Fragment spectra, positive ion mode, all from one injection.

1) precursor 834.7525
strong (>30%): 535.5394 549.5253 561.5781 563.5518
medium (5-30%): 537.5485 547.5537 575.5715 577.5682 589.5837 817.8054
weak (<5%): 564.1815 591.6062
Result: The ion is C52H100NO6+. This scan alone may not settle the call. Retention time: 27.6 min.

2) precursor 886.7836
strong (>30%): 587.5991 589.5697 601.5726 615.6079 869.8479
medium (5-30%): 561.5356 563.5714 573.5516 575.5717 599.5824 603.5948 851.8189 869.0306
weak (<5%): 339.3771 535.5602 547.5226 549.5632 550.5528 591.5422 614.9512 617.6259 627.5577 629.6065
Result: The ion is C56H104NO6+. This scan alone may not settle the call. Retention time: 27.6 min.

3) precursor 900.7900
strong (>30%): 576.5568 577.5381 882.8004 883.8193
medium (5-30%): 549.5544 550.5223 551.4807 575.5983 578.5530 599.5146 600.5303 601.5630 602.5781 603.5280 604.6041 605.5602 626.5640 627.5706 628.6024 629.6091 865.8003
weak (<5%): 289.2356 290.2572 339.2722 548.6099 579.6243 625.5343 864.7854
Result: Ion formula probably C57H104NO6+. The selected precursor is its M+2 isotope peak. Retention time: 27.6 min.

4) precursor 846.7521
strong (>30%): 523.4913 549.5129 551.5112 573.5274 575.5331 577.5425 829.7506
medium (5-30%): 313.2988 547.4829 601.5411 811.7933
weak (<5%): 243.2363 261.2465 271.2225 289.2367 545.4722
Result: Ion formula probably C53H100NO6+. Retention time: 27.6 min.

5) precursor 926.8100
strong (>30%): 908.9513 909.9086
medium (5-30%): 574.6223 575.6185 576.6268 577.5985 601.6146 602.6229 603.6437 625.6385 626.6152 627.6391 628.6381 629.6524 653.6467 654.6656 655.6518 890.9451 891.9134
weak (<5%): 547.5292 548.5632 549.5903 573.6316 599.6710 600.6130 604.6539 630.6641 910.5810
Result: Ion formula probably C59H106NO6+. The selected precursor is its M+2 isotope peak. Retention time: 27.6 min.

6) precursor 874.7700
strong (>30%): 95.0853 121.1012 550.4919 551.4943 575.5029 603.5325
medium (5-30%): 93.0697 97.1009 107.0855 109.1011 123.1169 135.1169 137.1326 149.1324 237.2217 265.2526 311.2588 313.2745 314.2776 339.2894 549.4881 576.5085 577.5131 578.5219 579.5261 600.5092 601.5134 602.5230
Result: By mass alone: 149.1324 C11H17+, 137.1326 C10H17+, 135.1169 C10H15+, 123.1169 C9H15+, 121.1012 C9H13+, 109.1011 C8H13+, 107.0855 C8H11+, 97.1009 C7H13+, 95.0853 C7H11+, 93.0697 C7H9+. Retention time: 27.6 min.

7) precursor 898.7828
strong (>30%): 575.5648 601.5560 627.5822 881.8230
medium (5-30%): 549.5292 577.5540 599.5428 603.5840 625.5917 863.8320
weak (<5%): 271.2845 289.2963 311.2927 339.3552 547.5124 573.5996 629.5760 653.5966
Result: Ion formula probably C57H104NO6+. Estimated probability 0.79. Retention time: 27.6 min.
Peaks:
- 549.5292 C39H67N+•
- 577.5540 C38H73O3+
- 601.5560 C40H73O3+
- 603.5840 C44H75+
- 625.5917 C43H77O2+

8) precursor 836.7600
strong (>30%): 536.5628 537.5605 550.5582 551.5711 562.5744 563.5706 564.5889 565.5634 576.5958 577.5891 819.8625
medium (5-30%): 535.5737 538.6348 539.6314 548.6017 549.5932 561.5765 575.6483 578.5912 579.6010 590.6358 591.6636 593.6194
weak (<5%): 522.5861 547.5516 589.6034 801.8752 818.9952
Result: Ion formula probably C52H100NO6+. The selected precursor is its M+2 isotope peak. Retention time: 27.5 min.

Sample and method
Sample origin: Homo sapiens
Instrument: LTQ Orbitrap Velos
Method: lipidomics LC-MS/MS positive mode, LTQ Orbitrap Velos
Treatment: mock infection (no virus)
Extract: chloroform/methanol lipid phase (MPLEx)
Material: hepatocarcinoma cell line cells
Time: 72 h
Title: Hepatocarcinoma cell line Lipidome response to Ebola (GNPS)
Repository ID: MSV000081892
